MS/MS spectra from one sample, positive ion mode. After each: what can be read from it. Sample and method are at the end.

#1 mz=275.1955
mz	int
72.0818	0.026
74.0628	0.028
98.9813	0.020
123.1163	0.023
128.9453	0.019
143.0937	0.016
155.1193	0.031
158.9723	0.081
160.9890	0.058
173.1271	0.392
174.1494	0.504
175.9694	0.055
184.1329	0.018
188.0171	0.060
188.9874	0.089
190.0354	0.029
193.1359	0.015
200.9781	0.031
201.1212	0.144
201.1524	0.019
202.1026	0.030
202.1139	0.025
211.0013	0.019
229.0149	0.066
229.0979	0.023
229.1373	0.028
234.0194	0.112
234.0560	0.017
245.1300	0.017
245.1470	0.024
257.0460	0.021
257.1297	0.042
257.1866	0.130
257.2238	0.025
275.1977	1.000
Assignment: Neutral losses: H2O to 257.1866. Ranked ion formulas (unconfirmed): C13H27N2O4+ (score 0.72, explains 37%). The first would be C13H26N2O4 as [M+H]+. Assuming C13H27N2O4+: peaks explained: 257.1866 C13H25N2O3+, 174.1494 C9H20NO2+, 173.1271 C8H17N2O2+, 155.1193 C8H15N2O+, 123.1163 C9H15+, 72.0818 C4H10N+. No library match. It comes off at 804 s.

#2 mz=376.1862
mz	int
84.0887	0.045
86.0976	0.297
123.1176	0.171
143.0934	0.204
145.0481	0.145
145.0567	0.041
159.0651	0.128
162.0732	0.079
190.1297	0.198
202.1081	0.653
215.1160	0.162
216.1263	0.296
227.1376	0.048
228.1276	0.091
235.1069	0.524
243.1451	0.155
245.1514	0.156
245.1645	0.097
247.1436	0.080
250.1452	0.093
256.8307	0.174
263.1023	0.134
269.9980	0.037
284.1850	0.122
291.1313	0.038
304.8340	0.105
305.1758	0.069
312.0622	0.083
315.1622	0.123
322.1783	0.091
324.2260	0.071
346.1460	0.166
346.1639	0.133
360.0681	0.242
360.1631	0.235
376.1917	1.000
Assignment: Neutral losses: C5H7NO3 to 247.1436. Small ions: 123.1176 C9H15+, 86.0976 C5H12N+. Ranked ion formulas (unconfirmed): C19H26N3O5+ (score 0.17, explains 80%). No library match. It comes off at 800 s.

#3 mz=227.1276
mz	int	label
83.0831	0.011
97.1035	0.012
125.0947	0.036	C8H13O+
135.0780	0.029
139.0740	0.016	C8H11O2+
149.0599	0.031	C9H9O2+
153.0922	0.014
163.0751	0.034	C10H11O2+
167.0694	0.046	C9H11O3+
171.1045	0.062
177.1255	0.013
181.0844	0.354	C10H13O3+
182.1230	0.011
183.0934	0.011
191.0687	0.096
209.0758	0.070
209.0875	0.039
209.1143	0.023
227.1272	1.000	C12H19O4+ precursor
Assignment: Tentative composition C12H19O4+. This spectrum alone may not be enough to confirm it. Confidence 0.72. It comes off at 801 s.

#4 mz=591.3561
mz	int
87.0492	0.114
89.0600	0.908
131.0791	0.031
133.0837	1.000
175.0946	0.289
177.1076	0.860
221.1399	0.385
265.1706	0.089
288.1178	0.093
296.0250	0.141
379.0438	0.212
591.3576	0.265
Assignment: The ion is C26H55O14+. Another ion of the same compound would help confirm this. Much of the strong signal is not assigned to this ion. It comes off at 797 s.

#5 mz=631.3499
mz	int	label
73.0312	0.117
87.0458	0.173
89.0607	0.467	C4H9O2+
99.0487	0.069
111.0454	0.144	C6H7O2+
111.0523	0.109
125.0530	0.116
125.0775	0.050
131.0733	0.068
133.0849	1.000	C6H13O3+
137.0650	0.035
151.0965	0.141	C6H15O4+
155.0692	0.505	C8H11O3+
157.0893	0.037
173.0748	0.078
173.0876	0.078
177.1085	0.490
195.1185	0.041	C15H15+
195.1259	0.131
199.0977	0.053	C10H15O4+
217.0998	0.068	C17H13+
219.1282	0.066
221.1336	0.132	C17H17+
239.1494	0.115	C10H23O6+
239.1560	0.069
243.1165	0.046	C19H15+
243.1235	0.108	C12H19O5+
283.1663	0.077
287.1487	0.504	C14H23O6+
305.1518	0.233	C21H21O2+
331.1599	0.108	C12H27O10+
375.2079	0.057
419.2203	0.243
499.2668	0.066
Assignment: Tentative composition C28H55O15+. This scan alone may not settle the call. Confidence 0.72. It comes off at 793 s.

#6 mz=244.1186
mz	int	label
115.0399	0.280	C5H7O3+
130.0857	0.289	C6H12NO2+
153.1290	0.030
157.0408	0.045
170.0028	0.024
184.0962	0.313	C9H14NO3+
198.1143	0.034	C10H16NO3+
198.1328	0.034
202.0637	0.034
202.0918	0.034
202.9994	0.052
212.0900	0.587	C10H14NO4+
226.1393	0.036
227.1738	0.036
230.1017	0.027	C10H16NO5+
244.1162	1.000	C11H18NO5+ precursor
Assignment: C11H18NO5+; most likely C11H17NO5 as [M+H]+. No structure assigned. Confidence 0.70. It comes off at 799 s.

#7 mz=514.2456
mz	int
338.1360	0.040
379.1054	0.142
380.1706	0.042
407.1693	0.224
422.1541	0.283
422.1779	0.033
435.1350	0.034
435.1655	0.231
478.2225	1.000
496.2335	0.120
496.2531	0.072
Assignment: Neutral losses: H2O to 496.2335, 2 H2O to 478.2225. Formula: undetermined. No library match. It comes off at 793 s.

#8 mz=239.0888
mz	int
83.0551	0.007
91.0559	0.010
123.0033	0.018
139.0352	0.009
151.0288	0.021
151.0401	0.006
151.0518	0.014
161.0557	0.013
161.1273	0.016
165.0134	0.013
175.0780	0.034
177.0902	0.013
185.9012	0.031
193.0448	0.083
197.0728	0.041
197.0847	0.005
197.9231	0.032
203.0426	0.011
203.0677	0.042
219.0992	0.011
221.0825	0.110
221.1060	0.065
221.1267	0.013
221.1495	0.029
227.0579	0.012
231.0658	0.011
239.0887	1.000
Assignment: The ion is C12H15O5+. This scan alone may not settle the call. It comes off at 799 s.

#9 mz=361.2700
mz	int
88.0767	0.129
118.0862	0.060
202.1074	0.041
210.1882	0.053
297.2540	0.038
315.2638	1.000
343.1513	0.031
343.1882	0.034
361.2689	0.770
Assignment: Neutral losses: CH2O2 to 315.2638. Ranked ion formulas (unconfirmed): C18H37N2O5+ (score 0.82, explains 62%). The first would be C18H36N2O5 as [M+H]+. Assuming C18H37N2O5+: main product ions: 315.2638 C17H35N2O3+, 202.1074 C9H16NO4+, 118.0862 C5H12NO2+, 88.0767 C4H10NO+. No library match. It comes off at 795 s.

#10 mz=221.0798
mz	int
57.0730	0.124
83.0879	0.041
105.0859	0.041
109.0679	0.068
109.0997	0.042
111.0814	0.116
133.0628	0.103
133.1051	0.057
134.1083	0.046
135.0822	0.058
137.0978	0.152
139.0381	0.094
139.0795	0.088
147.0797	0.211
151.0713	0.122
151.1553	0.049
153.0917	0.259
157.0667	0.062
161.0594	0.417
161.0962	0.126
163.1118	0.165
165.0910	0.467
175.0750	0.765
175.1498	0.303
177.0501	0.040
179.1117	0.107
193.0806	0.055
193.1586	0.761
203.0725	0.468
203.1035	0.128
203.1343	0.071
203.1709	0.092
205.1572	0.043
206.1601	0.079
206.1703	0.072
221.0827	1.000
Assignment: The ion is C12H13O4+. This scan alone may not settle the call. It comes off at 798 s.

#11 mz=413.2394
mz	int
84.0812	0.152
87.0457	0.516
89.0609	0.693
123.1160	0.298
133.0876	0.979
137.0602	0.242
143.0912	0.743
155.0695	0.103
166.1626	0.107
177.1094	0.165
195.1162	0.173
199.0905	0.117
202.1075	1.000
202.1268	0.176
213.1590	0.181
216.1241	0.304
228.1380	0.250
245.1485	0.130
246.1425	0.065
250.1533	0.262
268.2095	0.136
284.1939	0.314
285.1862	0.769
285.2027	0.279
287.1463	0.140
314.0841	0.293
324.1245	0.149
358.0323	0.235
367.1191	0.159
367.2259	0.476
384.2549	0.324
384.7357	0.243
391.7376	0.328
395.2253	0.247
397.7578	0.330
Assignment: Small ions: 89.0609 C4H9O2+, 84.0812 C5H10N+. Ranked ion formulas (unconfirmed): C19H33N4O6+ (score 0.08, explains 65%). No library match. It comes off at 797 s.

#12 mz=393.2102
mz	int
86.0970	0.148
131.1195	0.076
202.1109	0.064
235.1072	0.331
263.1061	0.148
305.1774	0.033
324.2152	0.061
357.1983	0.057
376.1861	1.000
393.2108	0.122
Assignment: Neutral losses: NH3 to 376.1861. Small ions: 86.0970 C5H12N+. Ranked ion formulas (unconfirmed): C19H29N4O5+ (score 0.21, explains 81%); C17H30N4NaO5+ (score 0.16, explains 78%). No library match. It comes off at 799 s.

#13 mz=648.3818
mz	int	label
69.0342	0.052	C4H5O+
87.0414	0.058
89.0612	0.368	C4H9O2+
99.0420	0.062
111.0442	0.094	C6H7O2+
125.0719	0.050
131.0682	0.046
133.0846	0.627	C6H13O3+
155.0612	0.067
155.0731	0.144
175.1039	0.077
177.1109	0.207	C8H17O4+
199.0934	0.151
221.1374	0.126	C10H21O5+
239.1533	0.138
243.1164	0.070	C19H15+
261.1332	0.072	C12H21O6+
265.1589	0.073	C19H21O+
283.1664	0.090	C19H23O2+
287.1518	0.340
305.1541	0.249	C21H21O2+
305.1816	0.062
331.1693	0.073	C23H23O2+
349.1795	0.067	C23H25O3+
367.1981	0.068	C16H31O9+
393.2091	0.106
437.2522	0.075
455.2617	0.038
543.2955	0.104
587.2903	0.065
587.3187	0.065
631.3154	0.269
631.3373	0.100
631.3630	1.000
631.4039	0.202
648.3811	0.068	C28H58NO15+ precursor
Assignment: The ion is C28H58NO15+. This scan alone may not settle the call. Confidence 0.94. It comes off at 793 s.

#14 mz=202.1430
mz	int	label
86.0969	0.068	C5H12N+
139.1071	0.033
155.9697	0.042
156.1026	0.705	C8H14NO2+
156.1454	0.040
156.9650	0.059
160.9797	0.096
166.1218	0.197	C10H16NO+
167.1048	0.087
184.1003	0.046
184.1348	1.000	C10H18NO2+
185.1141	0.049
202.1463	0.146
Assignment: C10H20NO3+; most likely C10H19NO3 as [M+H]+. No structure assigned. Confidence 0.86. It comes off at 798 s.
Candidates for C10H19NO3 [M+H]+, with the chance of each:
- 23% 4-amino-5-oxodecanoic acid, CCCCCC(=O)C(N)CCC(=O)O
- 4% 8(S)-Amino-2(R)-methyl-7-oxononanoic acid, CC(N)C(=O)CCCCC(C)C(=O)O
- 73% not listed

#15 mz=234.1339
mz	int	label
143.9886	0.035
146.9730	0.033
155.0702	0.056	C8H11O3+
158.9725	0.170
160.9532	0.076
160.9860	0.038
173.0773	0.129
175.9753	0.031
188.0103	0.080
188.0688	0.038
188.9836	0.474
216.0950	0.054
217.1064	1.000	C10H17O5+
234.1378	0.089
Assignment: Tentative composition C10H20NO5+. Confidence 0.59. It comes off at 801 s.

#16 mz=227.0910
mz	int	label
125.0957	0.081	C8H13O+
127.0426	0.046
135.0785	0.098
135.0833	0.041
139.0710	0.051
149.0654	0.057
149.1322	0.036
163.0750	0.163	C10H11O2+
167.0777	0.075
171.1044	0.194
181.0359	0.055
181.0565	0.035
181.0853	1.000	C10H13O3+
191.0682	0.168
195.1369	0.041
209.0775	0.155
209.0909	0.151
209.1076	0.050
209.1491	0.046
Assignment: C11H15O5+; most likely C11H14O5 as [M+H]+. No structure assigned. Confidence 0.80. It comes off at 799 s.

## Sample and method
Instrument: TripleTOF 5600
Study design: Aspergillus sydowii was grown at optimal (1 M) and saturated (5.13 M) NaCl to study the metabolome under hypersaline stress. Culture supernatants were compared with their matching salt media controls without the fungus.
Run type: medium control
Material: culture medium
Treatment: 5.13 M NaCl
Method: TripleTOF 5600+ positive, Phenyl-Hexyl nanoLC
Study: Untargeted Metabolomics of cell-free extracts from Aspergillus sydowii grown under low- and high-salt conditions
